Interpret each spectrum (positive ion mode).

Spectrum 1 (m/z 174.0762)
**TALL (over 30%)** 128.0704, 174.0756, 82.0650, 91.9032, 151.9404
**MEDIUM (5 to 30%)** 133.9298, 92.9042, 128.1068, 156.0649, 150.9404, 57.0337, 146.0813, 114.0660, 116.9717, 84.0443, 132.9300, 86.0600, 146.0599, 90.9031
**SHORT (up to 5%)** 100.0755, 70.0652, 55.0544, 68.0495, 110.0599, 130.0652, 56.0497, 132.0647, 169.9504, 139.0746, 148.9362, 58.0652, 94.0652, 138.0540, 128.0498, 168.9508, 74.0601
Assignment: Likely formula C7H11NO4 ([M+H]+, ion C7H12NO4+). Eluted at 65 s.
Peak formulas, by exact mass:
55.0544 C4H7+
57.0337 C3H5O+
70.0652 C4H8N+
82.0650 C5H8N+
84.0443 C4H6NO+
86.0600 C4H8NO+
100.0755 C5H10NO+
128.0704 C6H10NO2+
146.0813 C6H12NO3+
156.0649 C7H10NO3+
174.0756 C7H12NO4+ (precursor)
Ranked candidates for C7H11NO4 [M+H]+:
0.10 ACPD, NC1(C(=O)O)CCC(C(=O)O)C1
0.90 something else

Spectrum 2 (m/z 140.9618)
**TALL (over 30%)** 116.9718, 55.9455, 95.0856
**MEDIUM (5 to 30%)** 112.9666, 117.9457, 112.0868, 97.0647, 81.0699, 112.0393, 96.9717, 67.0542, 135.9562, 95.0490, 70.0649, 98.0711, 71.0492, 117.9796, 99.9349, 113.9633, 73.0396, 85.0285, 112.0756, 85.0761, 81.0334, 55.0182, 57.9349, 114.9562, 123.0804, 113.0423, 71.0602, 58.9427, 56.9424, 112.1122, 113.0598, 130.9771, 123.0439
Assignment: Mass differences fit CO to 112.9666, CO2 to 96.9717. Formula: undetermined. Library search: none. Eluted at 66 s.

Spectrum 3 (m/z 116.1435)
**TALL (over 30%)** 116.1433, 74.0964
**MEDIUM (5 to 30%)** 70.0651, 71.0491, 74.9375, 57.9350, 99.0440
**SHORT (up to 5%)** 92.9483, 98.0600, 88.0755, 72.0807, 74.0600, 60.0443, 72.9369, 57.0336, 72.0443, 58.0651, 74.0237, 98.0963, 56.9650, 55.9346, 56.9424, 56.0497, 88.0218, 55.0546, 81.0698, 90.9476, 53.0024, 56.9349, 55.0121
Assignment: Likely formula C7H17N ([M+H]+, ion C7H18N+). Eluted at 69 s.

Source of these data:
Organism: Mus musculus
Acquired on: Q Exactive
Study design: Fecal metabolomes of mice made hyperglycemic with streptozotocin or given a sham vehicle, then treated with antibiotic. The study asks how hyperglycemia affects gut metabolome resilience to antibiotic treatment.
Method: Q Exactive
Strain: C57BL/6J
Material: feces
Study: Hyperglycemic Gut Antibiotic Resilience
